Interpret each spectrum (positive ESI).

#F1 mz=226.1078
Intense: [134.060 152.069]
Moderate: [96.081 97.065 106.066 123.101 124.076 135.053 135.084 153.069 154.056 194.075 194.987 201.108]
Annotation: The ion is C11H16NO4+. This scan alone may not settle the call. Some main peaks are unassigned, so the spectrum may be mixed. Elutes at 3.0 min.

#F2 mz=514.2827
Intense: [126.021 [C2H8NO3S+] 185.132 [C14H17+] 199.148 [C15H19+] 208.064 [C7H14NO4S+] 209.133 [C16H17+] 211.149 [C16H19+] 227.143 [C16H19O+] 305.225 [C23H29+] 317.225 [C24H29+] 323.236 [C23H31O+] 335.236 [C24H31O+] 448.252 [C25H38NO4S+ (loss of CH6O3)] 460.248]
Moderate: [145.101 [C11H13+] 159.116 [C12H15+] 225.162 [C17H21+] 235.146 [C18H19+] 253.157 [C18H21O+]]
Annotation: The ion is C26H44NO7S+. Likely class: Steroids and steroid derivatives. This scan alone may not settle the call. Elutes at 3.2 min.

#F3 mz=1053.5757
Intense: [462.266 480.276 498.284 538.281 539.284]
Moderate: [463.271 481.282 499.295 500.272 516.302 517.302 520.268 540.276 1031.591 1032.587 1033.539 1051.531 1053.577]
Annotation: The ion is C52H90N2NaO14S2+. Likely class: Steroids and steroid derivatives. Elutes at 4.2 min.

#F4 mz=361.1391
Intense: [227.118 [C14H15N2O+] 255.110 273.120 283.108 [C16H15N2O3+ (loss of C2H6O3)] 301.115 [C16H17N2O4+ (loss of C2H4O2)]]
Moderate: [148.077 [C9H10NO+] 152.068 194.080 [C10H12NO3+] 199.088 [C12H11N2O+] 199.124 [C13H15N2+] 200.095 213.103 [C13H13N2O+] 232.093 241.091 245.128 [C14H17N2O2+] 256.107 274.133 333.137]
Annotation: Ion C18H21N2O6+, likely [M+H]+ of C18H20N2O6; structure open. Elutes at 3.1 min.

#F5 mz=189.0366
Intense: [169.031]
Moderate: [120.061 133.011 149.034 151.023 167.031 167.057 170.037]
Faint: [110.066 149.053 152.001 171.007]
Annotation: Ion formula probably C5H10NaO6+. This ion alone may not settle the call. Some main peaks are unassigned, so the spectrum may be mixed. Elutes at 3.1 min.

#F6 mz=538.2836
Intense: [148.004 413.264 [C24H38NaO4+]]
Moderate: [149.133 [C11H17+] 184.074 201.161 379.302 395.257 414.277 [C24H41NNaOS+] 439.317 440.322 441.325 457.320 458.311 484.240 491.281 502.248 504.318 520.259]
Annotation: Ion formula probably C26H45NNaO7S+. Likely class: Steroids and steroid derivatives. Elutes at 5.4 min.

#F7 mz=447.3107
Intense: [145.101 [C11H13+] 241.156 [C17H21O+] 267.176 268.182 393.276 [C27H37O2+ (loss of 3 H2O)] 411.286 [C27H39O3+ (loss of 2 H2O)] 412.292]
Moderate: [143.086 [C11H11+] 159.116 [C12H15+] 173.132 [C13H17+] 185.132 [C14H17+] 211.146 [C16H19+] 213.125 [C15H17O+] 227.143 [C16H19O+] 241.190 269.190 [C19H25O+] 365.280 [C26H37O+ (loss of CH6O4)] 394.281]
Annotation: [M+H]+ of C27H42O5; best candidate, uncertain: 7alpha,12alpha-dihydroxy-3-oxocholest-4-en-27-oic acid, CC(CCCC(C)C1CCC2C3C(O)CC4=CC(=O)CCC4(C)C3CC(O)C12C)C(=O)O. Likely class: Steroids and steroid derivatives. Elutes at 5.3 min.
Ranked candidates for C27H42O5 [M+H]+: 7alpha,12alpha-dihydroxy-3-oxocholest-4-en-27-oic acid, CC(CCCC(C)C1CCC2C3C(O)CC4=CC(=O)CCC4(C)C3CC(O)C12C)C(=O)O, p=69%; CC(CCC(=O)C(C)(C)O)C1CCC2C3C(O)CC4=CC(=O)CCC4(C)C3CC(O)C12C, p=5%; other, p=26%

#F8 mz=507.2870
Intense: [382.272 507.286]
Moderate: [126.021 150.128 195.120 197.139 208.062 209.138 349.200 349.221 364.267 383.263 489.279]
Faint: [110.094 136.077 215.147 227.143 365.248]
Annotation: Mass differences fit H2O to 489.279. By mass alone: 150.128 C10H16N+. Candidate ion formulas, none certain: C27H43N2O5S+ 0.43. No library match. Elutes at 3.6 min.

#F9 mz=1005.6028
Intense: [387.325 464.282 467.282 468.282]
Moderate: [351.303 [C26H39+] 369.315 370.320 388.328 449.274 450.271 462.262 465.280 469.288 500.302 616.327]
Faint: [466.280 482.296 501.321]
Annotation: Ion C52H93O14S2+, likely [2M+H]+ of C26H46O7S; structure open. This ion alone may not settle the call. Elutes at 5.2 min.

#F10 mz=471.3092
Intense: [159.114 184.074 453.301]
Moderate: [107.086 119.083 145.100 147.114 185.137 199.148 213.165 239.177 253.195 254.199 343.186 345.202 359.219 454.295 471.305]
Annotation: Mass differences fit H2O to 453.301. By mass alone: 107.086 C8H11+. Formula: undetermined. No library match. Elutes at 5.4 min.

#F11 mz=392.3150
Intense: [133.101 [C10H13+] 147.118 [C11H15+] 161.131 [C12H17+] 201.164 [C15H21+] 211.148 [C16H19+] 213.165 [C16H21+] 215.180 [C16H23+] 225.166 229.161 321.257 [C24H33+ (loss of H9NO3)] 339.268 [C24H35O+ (loss of 2 H2O + NH3)] 356.295 [C24H38NO+ (loss of 2 H2O)]]
Moderate: [105.070 [C8H9+] 135.115 [C10H15+] 149.133 [C11H17+] 159.116 [C12H15+] 173.133 [C13H17+] 229.194 [C17H25+]]
Annotation: [M+H]+ of C24H41NO3; a weak lead is CC(CCC(N)=O)C1CCC2C3CCC4CC(O)CCC4(C)C3CC(O)C12C or something close to it. Likely class: Steroids and steroid derivatives. Elutes at 5.2 min.
Ranked candidates for C24H41NO3 [M+H]+: CC(CCC(N)=O)C1CCC2C3CCC4CC(O)CCC4(C)C3CC(O)C12C, p=38%; CC(CCC(N)=O)C1CCC2C3C(O)CC4CC(O)CCC4(C)C3CCC12C, p=11%; other, p=51%

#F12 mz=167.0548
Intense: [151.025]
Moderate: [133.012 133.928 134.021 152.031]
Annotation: Ion formula probably C5H11O6+. This scan alone may not settle the call. Some main peaks are unassigned, so the spectrum may be mixed. Elutes at 3.1 min.

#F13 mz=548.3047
Intense: [109.100 [C8H13+] 262.110 267.172]
Moderate: [126.022 [C2H8NO3S+] 137.095 143.084 145.100 171.080 173.097 [C12H13O+] 209.128 249.161 263.112 265.158 269.186 [C17H26NaO+] 293.194 377.281 405.278 530.294 [C28H45NNaO5S+ (loss of H2O)]]
Annotation: Ion formula probably C28H47NNaO6S+. This scan alone may not settle the call. Elutes at 5.0 min.
Ranked candidates for C28H47NO6S [M+Na]+: CC(CCC=CC(=O)NCCS(=O)(=O)O)C1CCC2C3C(O)CC4CC(O)CCC4(C)C3CCC12C, p=15%; other, p=85%

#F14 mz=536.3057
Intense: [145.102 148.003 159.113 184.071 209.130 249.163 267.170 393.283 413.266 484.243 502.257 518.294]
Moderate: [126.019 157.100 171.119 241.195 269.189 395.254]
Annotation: Mass differences fit H2O to 518.294. By mass alone: 126.019 C5H4NO3+. Formula: undetermined. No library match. Elutes at 5.0 min.

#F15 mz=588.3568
Intense: [126.022 159.116 [C12H15+] 171.117 [C13H15+] 251.181 [C19H23+] 264.129 279.212 [C21H27+] 391.294 516.315 517.323 534.328]
Moderate: [145.104 157.102 [C12H13+] 211.149 [C16H19+] 225.168 236.094 269.186 392.293 409.309]
Annotation: Ion formula probably C30H51N3NaO7+. This ion alone may not settle the call. Elutes at 4.3 min.

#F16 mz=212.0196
Intense: [167.994 [C7H6NS2+ (loss of C2H4O)]]
Moderate: [124.023 [C6H6NS+ (loss of C3H4OS)] 135.013 136.020 [C7H6NS+ from *c1nc2ccccc2s1] 165.979 [C7H4NS2+ (loss of C2H6O)] 168.995 169.989 194.008 [C9H8NS2+ (loss of H2O)]]
Faint: [196.007 212.022]
Annotation: Likely 2-(1,3-benzothiazol-2-ylsulfanyl)ethanol, OCCSc1nc2ccccc2s1 (C9H9NOS2, [M+H]+). Likely class: Benzothiazoles. Elutes at 4.1 min.
Ranked candidates for C9H9NOS2 [M+H]+: 2-(1,3-benzothiazol-2-ylsulfanyl)ethanol, OCCSc1nc2ccccc2s1, p=73%; 1-(1,3-benzothiazol-2-ylsulfanyl)ethanol, CC(O)Sc1nc2ccccc2s1, p=3%; 2-(2,1-benzothiazol-3-ylsulfanyl)ethanol, OCCSc1snc2ccccc12, p=3%; other, p=21%

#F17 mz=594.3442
Intense: [148.004]
Moderate: [140.068 [C5H11NNaO2+] 431.289 460.232 467.293 468.312 497.349 538.295 539.321 540.208 540.301 541.244 557.301 558.322 573.274 574.316 576.267 592.277]
Annotation: Ion C30H53NNaO7S+, likely [M+Na]+ of C30H53NO7S; structure open. Likely class: Steroids and steroid derivatives. This scan alone may not settle the call. Elutes at 5.1 min.
Ranked candidates for C30H53NO7S [M+Na]+: CC(CCC(C)C1CCC2C3C(O)CC4CC(O)CCC4(C)C3CC(O)C12C)C(C)C(=O)NCCS(=O)(=O)O (in silico), p=9%; CCC1C2CC(O)CCC2(C)C2CC(O)C3(C)C(C(C)CC(C)C(=O)NCCS(=O)(=O)O)CCC3C2C1(C)O, p=4%; CC(C)C(CCC(C)C1CCC2C3C(O)CC4CC(O)CCC4(C)C3CC(O)C12C)C(=O)NCCS(=O)(=O)O (in silico), p=3%; other, p=84%

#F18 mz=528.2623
Intense: [126.021 [C2H8NO3S+] 197.132 [C15H17+] 208.062 215.140 225.129 227.144 331.202 [C24H27O+] 333.219 [C24H29O+] 335.235 [C24H31O+] 339.232 349.216 351.231 [C24H31O2+] 460.249 512.268]
Moderate: [209.134 211.147 [C16H19+] 321.223 476.247]
Annotation: Ion formula probably C26H42NO8S+. Elutes at 3.6 min.

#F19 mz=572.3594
Intense: [126.020 [C2H8NO3S+] 159.116 [C12H15+] 227.179 [C17H23+] 253.196 262.110 [C11H20NO4S+] 393.313 [C28H41O+] 518.329 [C30H48NO4S+ (loss of 3 H2O)] 519.331]
Moderate: [145.100 [C11H13+] 148.002 187.147 [C14H19+] 199.149 213.164 [C16H21+] 255.212 264.121 [C14H18NO4+] 365.320 394.319 516.317]
Annotation: Ion C30H54NO7S+, likely [M+H]+ of C30H53NO7S; structure open. Likely class: Steroids and steroid derivatives. Elutes at 5.0 min.
Ranked candidates for C30H53NO7S [M+H]+: CC(CCC(C)C1CCC2C3C(O)CC4CC(O)CCC4(C)C3CC(O)C12C)C(C)C(=O)NCCS(=O)(=O)O (in silico), p=11%; CC(C)C(CCC(C)C1CCC2C3C(O)CC4CC(O)CCC4(C)C3CC(O)C12C)C(=O)NCCS(=O)(=O)O (in silico), p=3%; other, p=86%

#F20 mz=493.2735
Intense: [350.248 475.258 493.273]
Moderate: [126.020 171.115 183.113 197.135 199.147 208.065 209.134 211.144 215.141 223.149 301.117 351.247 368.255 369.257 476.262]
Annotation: Formula: undetermined. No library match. Elutes at 3.6 min.

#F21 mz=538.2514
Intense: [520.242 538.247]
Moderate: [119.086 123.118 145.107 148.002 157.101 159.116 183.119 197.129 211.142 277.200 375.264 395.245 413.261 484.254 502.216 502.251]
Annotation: Mass differences fit H2O to 520.242. By mass alone: 145.107 C5H13N4O+, 123.118 C9H15+. Formula: undetermined. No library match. Elutes at 4.7 min.

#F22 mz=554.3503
Intense: [126.021 [C2H8NO3S+] 145.097 148.004 159.120 [C9H19S+] 171.120 [C10H19S+] 173.136 [C10H21S+] 199.149 [C15H19+] 211.152 [C13H23S+] 253.195 [C19H25+] 255.207 264.122 [C14H18NO4+] 265.194 [C20H25+] 267.210 [C20H27+] 377.275 393.313 [C28H41O+] 502.297 [C29H44NO4S+ (loss of CH8O2)] 518.292 518.331 [C30H48NO4S+ (loss of 2 H2O)]]
Annotation: Ion formula probably C30H52NO6S+. Elutes at 5.1 min.

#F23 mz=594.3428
Intense: [148.003]
Moderate: [150.004 [C3H4NO6+] 538.268 538.304 540.308 541.308 556.312 558.318 559.320 572.232 576.273 576.337 [C30H51NNaO6S+ (loss of H2O)] 577.329 592.267]
Faint: [173.980 518.189 539.299 575.312]
Annotation: Ion formula probably C30H53NNaO7S+. Elutes at 5.0 min.

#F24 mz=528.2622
Intense: [126.021 [C2H8NO3S+] 135.080 [C9H11O+] 197.131 [C15H17+] 208.064 [C7H14NO4S+] 209.130 [C16H17+] 223.147 [C17H19+] 227.143 [C16H19O+] 331.208 333.220 [C24H29O+] 335.234 [C24H31O+] 349.214 [C24H29O2+] 351.232 367.229]
Moderate: [253.160 321.222 332.205 474.230 [C26H36NO5S+ (loss of 3 H2O)] 476.242]
Annotation: Ion formula probably C26H42NO8S+. Elutes at 3.6 min.

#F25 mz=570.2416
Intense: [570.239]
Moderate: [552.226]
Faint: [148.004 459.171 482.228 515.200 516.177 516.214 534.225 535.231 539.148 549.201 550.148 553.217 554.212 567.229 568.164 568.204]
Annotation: Mass differences fit NH3 to 553.217, 2 H2O to 534.225, 3 H2O to 516.214. Formula: undetermined. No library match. Elutes at 3.2 min.

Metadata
Source given for the study: animalia
Instrument: maXis
Preparation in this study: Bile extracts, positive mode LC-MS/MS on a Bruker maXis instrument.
Material: bile
Method: positive mode LC-MS/MS, maXis
Data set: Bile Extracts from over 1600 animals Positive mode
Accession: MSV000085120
